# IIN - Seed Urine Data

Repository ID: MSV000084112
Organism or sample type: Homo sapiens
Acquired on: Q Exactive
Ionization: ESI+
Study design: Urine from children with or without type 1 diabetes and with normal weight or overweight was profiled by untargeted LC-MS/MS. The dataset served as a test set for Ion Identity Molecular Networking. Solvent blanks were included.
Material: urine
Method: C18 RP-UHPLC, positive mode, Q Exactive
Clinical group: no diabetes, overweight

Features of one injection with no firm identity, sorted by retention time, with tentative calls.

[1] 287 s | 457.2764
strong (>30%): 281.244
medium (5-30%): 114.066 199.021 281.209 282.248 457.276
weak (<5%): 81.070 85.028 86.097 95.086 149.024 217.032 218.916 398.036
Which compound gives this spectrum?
Neutral losses: C6H8O6 to 281.244. Fragments with one fitting formula: 114.066 C4H8N3O+. Candidate ion formulas, none certain: C20H37N6O6+, score 0.23. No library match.

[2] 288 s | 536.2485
strong (>30%): 86.096 [C5H12N+] 151.039 [C8H7O3+] 210.185 [C13H24NO+] 360.217 [C21H30NO4+]
medium (5-30%): 84.081 [C5H10N+] 112.076 [C6H10NO+] 222.185 [C14H24NO+] 361.223
weak (<5%): 61.040 69.070 81.070 114.066 211.189 477.720
Best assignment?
Likely formula C27H37NO10 ([M+H]+, ion C27H38NO10+). (p = 0.86)

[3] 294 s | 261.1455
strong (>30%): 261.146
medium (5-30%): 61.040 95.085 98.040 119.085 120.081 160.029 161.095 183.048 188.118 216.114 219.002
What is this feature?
Fragments with one fitting formula: 119.085 C9H11+, 95.085 C7H11+. No formula scored well. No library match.

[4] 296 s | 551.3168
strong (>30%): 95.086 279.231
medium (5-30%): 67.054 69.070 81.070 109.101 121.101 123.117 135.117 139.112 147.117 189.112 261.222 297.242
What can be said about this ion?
Fragments with one fitting formula: 147.117 C11H15+, 139.112 C9H15O+, 135.117 C10H15+, 123.117 C9H15+, 121.101 C9H13+, 109.101 C8H13+, 95.086 C7H11+, 81.070 C6H9+, 69.070 C5H9+, 67.054 C5H7+. No formula scored well. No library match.

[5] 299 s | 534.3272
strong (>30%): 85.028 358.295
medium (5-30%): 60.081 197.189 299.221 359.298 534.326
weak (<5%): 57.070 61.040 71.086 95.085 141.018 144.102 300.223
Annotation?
Neutral losses: C6H8O6 to 358.295. Fragments with one fitting formula: 85.028 C4H5O2+, 60.081 C3H10N+. Commonly read as 85.028 (the acylcarnitine marker), though other structures fit. No formula scored well. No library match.

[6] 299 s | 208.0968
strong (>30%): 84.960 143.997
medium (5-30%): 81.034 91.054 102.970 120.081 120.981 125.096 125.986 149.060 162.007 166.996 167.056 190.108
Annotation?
Best ion formula, uncertain: C11H14NO3+. May be an in-source fragment. Some main peaks are unassigned, so the spectrum may be mixed.

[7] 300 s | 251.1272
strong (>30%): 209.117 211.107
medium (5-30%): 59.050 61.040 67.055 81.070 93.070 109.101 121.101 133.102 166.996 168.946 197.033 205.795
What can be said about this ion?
Composition C14H19O4+; not identified further. This scan alone may not settle the call. Some main peaks are unassigned, so the spectrum may be mixed.

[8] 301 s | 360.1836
strong (>30%): 122.027 [C3H8NO2S+] 130.050 [C5H8NO3+]
medium (5-30%): 76.022 [C2H6NS+] 81.070 [C6H9+] 84.044 [C4H6NO+] 88.039 [C3H6NO2+] 93.070 [C7H9+] 95.086 [C7H11+] 118.032 [C4H8NOS+] 146.027 [C5H8NO2S+] 161.132 [C12H17+] 179.143 [C12H19O+] 254.160 314.178 [C16H28NO3S+ (CH2O2 lost)]
Best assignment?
Likely formula C17H29NO5S ([M+H]+, ion C17H30NO5S+). Class: Carboxylic acids and derivatives. (p = 0.82).
Possible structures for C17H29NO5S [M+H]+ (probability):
CCCCCCCC=CC(CC(=O)O)SCC(NC(C)=O)C(=O)O (in silico) 0.10
CCCCCCCCC1OC(=O)CC1SCC(NC(C)=O)C(=O)O (in silico) 0.03
not listed 0.87
